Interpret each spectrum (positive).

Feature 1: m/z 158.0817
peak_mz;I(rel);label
57.070;5.2;C4H9+
58.066;2.0;
71.086;4.7;C5H11+ (C2HNO3 lost)
73.029;100.0;C3H5O2+ (C4H7NO lost)
74.032;2.6;
86.060;27.0;C4H8NO+ (C3H4O2 lost)
87.044;37.9;C4H7O2+ (C3H5NO lost)
88.112;8.6;
90.977;95.4;
100.076;3.2;
102.092;22.1;C5H12NO+ (C2O2 lost)
112.076;4.5;C6H10NO+ (CH2O2 lost)
135.982;2.1;
158.082;69.7;precursor
-> Ion formula probably C7H12NO3+. tR 5.1 min.

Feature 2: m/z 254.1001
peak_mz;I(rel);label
86.060;2.9;
87.044;57.0;C4H7O2+
88.048;2.5;
101.060;6.3;C5H9O2+
172.097;100.0;C8H14NO3+ (C2H3NaO2 lost)
173.101;9.9;
186.113;9.2;C9H16NO3+ (CHNaO2 lost)
194.079;6.5;C8H13NNaO3+ (C2H4O2 lost)
254.100;14.6;precursor
-> Tentatively 2-[acetyl(2-acetyloxyethyl)amino]ethyl acetate, CC(=O)OCCN(CCOC(C)=O)C(C)=O (C10H17NO5, [M+Na]+). Likely class: Carboxylic acids and derivatives. tR 5.0 min.
Structure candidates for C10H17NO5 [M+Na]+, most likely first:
2-[acetyl(2-acetyloxyethyl)amino]ethyl acetate, CC(=O)OCCN(CCOC(C)=O)C(C)=O (0.65)
other (0.35)

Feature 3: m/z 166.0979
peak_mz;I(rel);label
80.948;2.9;
83.061;5.9;C4H7N2+ (C4H5NO lost)
84.960;16.4;
86.060;3.0;
87.044;17.2;
95.049;3.0;
107.061;10.0;C6H7N2+ (C2H5NO lost)
110.060;2.9;
120.081;2.9;
124.087;100.0;C6H10N3+ (C2H2O lost)
125.072;10.0;C6H9N2O+ (C2H3N lost)
125.082;7.1;
125.090;6.0;
148.087;13.5;C8H10N3+ (H2O lost)
149.082;2.5;
166.098;35.3;precursor
-> Likely formula C8H11N3O ([M+H]+, ion C8H12N3O+). tR 5.0 min.
Structure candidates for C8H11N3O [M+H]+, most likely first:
N-(2,4-diaminophenyl)acetamide, CC(=O)Nc1ccc(N)cc1N (0.08)
CC(=O)Nc1cnc(C)nc1C (in silico) (0.05)
N-(2,5-dimethylpyrimidin-4-yl)acetamide, CC(=O)Nc1nc(C)ncc1C (in silico) (0.03)
other (0.84)

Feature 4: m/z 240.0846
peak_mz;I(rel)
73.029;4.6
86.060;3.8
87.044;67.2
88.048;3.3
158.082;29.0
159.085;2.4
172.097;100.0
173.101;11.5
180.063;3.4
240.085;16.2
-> Formula candidates: C9H15NNaO5+ (score 0.14, explains 84%). By mass alone: 87.044 C4H7O2+. tR 5.1 min.

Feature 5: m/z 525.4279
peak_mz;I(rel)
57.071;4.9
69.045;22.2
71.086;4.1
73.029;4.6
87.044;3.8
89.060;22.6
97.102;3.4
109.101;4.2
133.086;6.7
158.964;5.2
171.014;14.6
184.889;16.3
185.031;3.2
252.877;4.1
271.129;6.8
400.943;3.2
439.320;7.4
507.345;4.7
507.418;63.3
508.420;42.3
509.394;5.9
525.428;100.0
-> Neutral losses: H2O to 507.418. By mass alone: 109.101 C8H13+, 97.102 C7H13+, 89.060 C4H9O2+, 87.044 C4H7O2+, 73.029 C3H5O2+, 71.086 C5H11+, 69.045 C3H5N2+, 57.071 C4H9+. tR 5.1 min.

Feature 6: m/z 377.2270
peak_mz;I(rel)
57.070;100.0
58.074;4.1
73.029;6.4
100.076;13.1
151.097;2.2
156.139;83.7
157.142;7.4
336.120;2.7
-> Formula candidates: C17H33N2O7+ (score 0.09, explains 81%). By mass alone: 73.029 C3H5O2+, 57.070 C4H9+. tR 5.1 min.

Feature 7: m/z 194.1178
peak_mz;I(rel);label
58.066;15.5;C3H8N+
59.050;3.1;C3H7O+
89.060;2.8;
107.049;2.5;C7H7O+ (C4H9NO lost)
107.960;1.5;
109.959;1.8;
135.044;50.0;C8H7O2+ (C3H9N lost)
136.048;4.2;
138.066;3.3;
149.060;1.0;
194.118;100.0;precursor
-> [M]+ of C11H16NO2; a weak lead is (4-carboxyphenyl)methyl-trimethylazanium, C[N+](C)(C)Cc1ccc(C(=O)O)cc1 or something close to it. tR 5.0 min.
Structure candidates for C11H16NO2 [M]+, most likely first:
(4-carboxyphenyl)methyl-trimethylazanium, C[N+](C)(C)Cc1ccc(C(=O)O)cc1 (0.39)
(3-carboxyphenyl)methyl-trimethylazanium, C[N+](C)(C)Cc1cccc(C(=O)O)c1 (0.06)
other (0.55)

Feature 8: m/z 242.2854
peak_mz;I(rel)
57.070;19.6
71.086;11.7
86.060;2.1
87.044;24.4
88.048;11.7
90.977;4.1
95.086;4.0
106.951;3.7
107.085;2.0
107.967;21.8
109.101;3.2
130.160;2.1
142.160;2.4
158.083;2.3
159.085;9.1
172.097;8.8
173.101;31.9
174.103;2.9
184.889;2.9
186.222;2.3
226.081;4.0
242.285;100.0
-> The ion is C16H36N+. tR 5.0 min.

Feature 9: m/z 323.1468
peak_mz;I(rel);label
57.070;5.7;C4H9+
59.050;4.1;C3H7O+
69.070;6.6;C5H9+
71.086;6.5;C5H11+
80.948;3.3;
81.070;11.6;C6H9+
83.086;10.3;C6H11+
85.065;4.5;C5H9O+
87.044;15.9;C4H7O2+
95.086;13.7;C7H11+
97.101;6.1;C7H13+
109.101;6.8;C8H13+
115.076;5.8;C6H11O2+
121.101;4.7;C9H13+
123.117;5.3;C9H15+
128.953;3.7;
172.097;3.7;
186.913;3.7;
251.126;11.1;C12H20NaO4+ (C3H4O2 lost)
287.236;3.7;
305.249;3.4;
323.147;100.0;precursor
-> Ion formula probably C15H24NaO6+. tR 5.1 min.

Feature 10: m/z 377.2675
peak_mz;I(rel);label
57.071;34.4;C4H9+
69.070;3.5;C5H9+
71.086;18.0;C5H11+
73.029;20.2;C3H5O2+
85.101;7.5;C6H13+
89.060;7.1;
90.977;5.3;
129.018;6.2;C5H5O4+
151.096;6.6;C6H15O4+
156.138;13.0;
179.092;3.7;
185.081;8.5;C9H13O4+
223.222;3.4;
331.261;6.0;C20H36NaO2+ (CH2O2 lost)
336.121;29.0;
337.125;6.3;
377.266;100.0;precursor
-> Tentatively the lipid MG 18:2 (C21H38O4, [M+Na]+). Another ion of the same compound would help confirm this. tR 5.0 min.

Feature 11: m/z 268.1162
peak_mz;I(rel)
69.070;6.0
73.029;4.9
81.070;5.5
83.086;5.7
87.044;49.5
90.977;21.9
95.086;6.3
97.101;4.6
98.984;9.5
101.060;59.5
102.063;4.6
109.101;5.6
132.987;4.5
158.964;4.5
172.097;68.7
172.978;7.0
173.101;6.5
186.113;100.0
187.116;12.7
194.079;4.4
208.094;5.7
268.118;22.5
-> By mass alone: 109.101 C8H13+, 95.086 C7H11+, 87.044 C4H7O2+, 83.086 C6H11+, 81.070 C6H9+, 69.070 C5H9+. tR 5.0 min.

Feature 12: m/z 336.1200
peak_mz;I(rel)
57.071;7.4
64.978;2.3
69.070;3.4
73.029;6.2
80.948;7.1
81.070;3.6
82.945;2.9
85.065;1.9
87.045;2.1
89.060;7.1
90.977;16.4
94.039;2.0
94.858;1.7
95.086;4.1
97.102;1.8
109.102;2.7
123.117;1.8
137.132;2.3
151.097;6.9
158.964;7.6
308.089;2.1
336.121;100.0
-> Ion formula probably C18H19NNaO4+. tR 5.0 min.

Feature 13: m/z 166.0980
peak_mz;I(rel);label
59.061;2.1;
83.061;5.7;C4H7N2+ (C4H5NO lost)
84.960;8.0;
87.044;15.4;
102.970;2.2;
107.060;9.8;C6H7N2+ (C2H5NO lost)
120.081;2.1;
124.087;100.0;C6H10N3+ (C2H2O lost)
125.071;9.7;C6H9N2O+ (C2H3N lost)
125.082;8.5;
125.091;8.3;
148.087;10.2;C8H10N3+ (H2O lost)
166.098;35.3;precursor
-> Likely formula C8H11N3O ([M+H]+, ion C8H12N3O+). tR 5.2 min.
Structure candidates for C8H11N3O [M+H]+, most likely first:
N-(2,4-diaminophenyl)acetamide, CC(=O)Nc1ccc(N)cc1N (0.06)
CC(=O)Nc1ccc(C)c(N)n1 (in silico) (0.05)
CC(=O)Nc1nc(N)ccc1C (in silico) (0.04)
CC(=O)Nc1cc(C)cc(N)n1 (in silico) (0.04)
other (0.81)

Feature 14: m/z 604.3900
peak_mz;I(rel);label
57.070;5.3;C4H9+ (piece *C(C)(C)C)
64.978;4.3;
73.029;4.7;C3H5O2+
80.948;8.1;
87.044;34.0;C4H7O2+
121.065;9.6;C8H9O+
128.954;10.1;
139.170;4.0;
147.814;4.7;
163.076;9.0;C10H11O2+
177.128;100.0;C12H17O+ (piece *Cc1cc(C)c(O)c(C(C)(C)C)c1)
178.131;8.4;
185.081;18.4;C9H13O4+
207.102;38.8;C12H15O3+
263.165;51.2;C16H23O3+ (piece *CCOC(=O)CCc1cc(C)c(O)c(C(C)(C)C)c1)
284.172;5.1;C11H26NO7+
405.499;6.1;
441.323;8.4;C25H45O6+
448.685;4.9;
-> [M+NH4]+ of C34H50O8, probably Cc1cc(CCC(=O)OCCOCCOCCOC(=O)CCc2cc(C)c(O)c(C(C)(C)C)c2)cc(C(C)(C)C)c1O. Likely class: Benzene and substituted derivatives. tR 5.0 min.
Structure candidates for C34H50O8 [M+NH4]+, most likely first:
Cc1cc(CCC(=O)OCCOCCOCCOC(=O)CCc2cc(C)c(O)c(C(C)(C)C)c2)cc(C(C)(C)C)c1O (0.82)
other (0.18)

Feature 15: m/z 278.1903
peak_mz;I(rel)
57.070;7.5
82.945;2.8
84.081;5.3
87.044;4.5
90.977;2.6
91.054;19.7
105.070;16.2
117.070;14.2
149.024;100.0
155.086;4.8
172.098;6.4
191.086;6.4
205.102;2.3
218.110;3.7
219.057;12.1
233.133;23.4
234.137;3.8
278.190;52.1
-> The ion is C20H24N+. tR 5.0 min.

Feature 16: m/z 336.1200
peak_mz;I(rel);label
55.055;3.3;C4H7+
57.070;10.5;C4H9+
69.070;8.3;C5H9+
71.086;6.5;C5H11+
73.029;7.7;C3H5O2+
80.948;7.6;
81.070;11.9;C6H9+
82.945;3.8;
83.086;3.6;C6H11+
87.044;2.9;C4H7O2+
89.060;8.7;
90.977;28.2;
95.086;14.2;C7H11+
97.101;3.3;C7H13+
107.086;2.8;C8H11+
109.101;8.1;C8H13+
123.117;6.4;C9H15+
137.133;3.1;
151.097;7.8;
158.964;10.7;
226.952;3.1;
336.121;100.0;precursor
-> Ion formula probably C18H19NNaO4+. tR 5.2 min.

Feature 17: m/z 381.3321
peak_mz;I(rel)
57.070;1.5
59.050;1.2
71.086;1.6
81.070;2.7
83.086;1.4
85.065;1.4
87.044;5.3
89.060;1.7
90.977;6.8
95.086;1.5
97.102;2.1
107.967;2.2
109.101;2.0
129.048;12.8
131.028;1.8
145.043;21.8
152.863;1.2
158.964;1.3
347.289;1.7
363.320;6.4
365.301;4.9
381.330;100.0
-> Ion formula probably C19H45N2O5+. Another ion of the same compound would help confirm this. tR 5.0 min.

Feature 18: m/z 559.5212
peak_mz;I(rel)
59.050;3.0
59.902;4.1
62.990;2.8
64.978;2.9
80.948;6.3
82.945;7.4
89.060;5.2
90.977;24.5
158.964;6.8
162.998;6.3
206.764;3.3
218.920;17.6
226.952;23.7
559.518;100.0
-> Likely inorganic or metal-containing ion. tR 5.2 min.

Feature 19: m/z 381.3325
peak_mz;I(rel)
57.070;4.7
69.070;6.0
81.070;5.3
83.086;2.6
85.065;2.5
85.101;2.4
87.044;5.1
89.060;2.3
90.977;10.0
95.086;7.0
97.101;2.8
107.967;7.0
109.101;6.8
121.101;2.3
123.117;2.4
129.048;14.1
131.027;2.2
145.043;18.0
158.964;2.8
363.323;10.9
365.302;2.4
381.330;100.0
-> Neutral losses: H2O to 363.323. By mass alone: 123.117 C9H15+, 121.101 C9H13+, 109.101 C8H13+, 97.101 C7H13+, 95.086 C7H11+, 89.060 C4H9O2+, 87.044 C4H7O2+, 85.101 C6H13+, 83.086 C6H11+, 81.070 C6H9+, 69.070 C5H9+, 57.070 C4H9+. tR 5.1 min.

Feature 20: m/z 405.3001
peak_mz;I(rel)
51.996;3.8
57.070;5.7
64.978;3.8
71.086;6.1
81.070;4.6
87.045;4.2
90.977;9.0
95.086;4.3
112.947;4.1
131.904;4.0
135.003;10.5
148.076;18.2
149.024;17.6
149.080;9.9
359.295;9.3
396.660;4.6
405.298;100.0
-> Ion formula probably C25H41O4+. tR 5.1 min.

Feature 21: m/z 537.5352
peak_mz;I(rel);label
80.948;8.4;
90.976;2.5;
91.057;2.6;
167.056;4.9;
216.922;5.5;
281.295;34.4;C18H37N2+
282.278;100.0;C18H36NO+
283.287;14.3;
299.062;8.3;
299.306;24.6;C18H39N2O+
300.063;3.4;
300.309;5.6;
401.264;2.9;
441.216;2.8;
497.279;37.3;
537.536;8.4;precursor
-> [M+H]+ of C34H68N2O2; a weak lead is N-[2-(hexadecanoylamino)ethyl]hexadecanamide, CCCCCCCCCCCCCCCC(=O)NCCNC(=O)CCCCCCCCCCCCCCC or something close to it. Likely class: Fatty Acyls. This scan alone may not settle the call. tR 5.2 min.
Structure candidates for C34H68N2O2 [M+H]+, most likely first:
N-[2-(hexadecanoylamino)ethyl]hexadecanamide, CCCCCCCCCCCCCCCC(=O)NCCNC(=O)CCCCCCCCCCCCCCC (0.68)
2-hexyl-N-[2-(2-hexyldecanoylamino)ethyl]decanamide, CCCCCCCCC(CCCCCC)C(=O)NCCNC(=O)C(CCCCCC)CCCCCCCC (0.04)
other (0.28)

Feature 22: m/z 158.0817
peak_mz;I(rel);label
57.070;3.1;
71.086;2.0;
73.029;69.0;C3H5O2+ (C4H7NO lost)
74.032;2.4;
86.060;21.9;C4H8NO+ (C3H4O2 lost)
87.044;18.4;C4H7O2+ (C3H5NO lost)
88.112;3.2;
90.977;100.0;
100.076;3.2;
102.091;16.1;C5H12NO+ (C2O2 lost)
112.076;3.1;
135.982;4.1;
158.082;51.7;precursor
-> Ion formula probably C7H12NO3+. tR 5.3 min.

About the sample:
Species: Homo sapiens
Mass spectrometer: Q Exactive
Extract: ethanol-water (9:1)
Method: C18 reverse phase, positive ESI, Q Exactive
Run type: standard
Accession: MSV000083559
